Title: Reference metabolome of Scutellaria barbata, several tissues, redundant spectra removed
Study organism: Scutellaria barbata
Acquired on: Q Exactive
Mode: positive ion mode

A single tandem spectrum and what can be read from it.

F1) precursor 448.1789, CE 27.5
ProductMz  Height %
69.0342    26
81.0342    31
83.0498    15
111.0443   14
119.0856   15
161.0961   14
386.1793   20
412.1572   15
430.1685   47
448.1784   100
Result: Losses from the precursor: H2O to 430.1685, 2 H2O to 412.1572. Assigned ions: 430.1685 C23H28NO5S+, 81.0342 C5H5O+, 69.0342 C4H5O+. Best ion formula, uncertain: C23H30NO6S+.
Possible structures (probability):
- 0.08 Sulprostone, CS(=O)(=O)NC(=O)CCCC=CCC1C(=O)CC(O)C1C=CC(O)COc1ccccc1 as [M+H-H2O]+
- 0.06 CCc1sc(C(C2C(=O)CC(C)(C)CC2=O)C2C(=O)CC(C)(C)CC2=O)cc1[N+](=O)[O-] as [M+H]+
- 0.86 something else
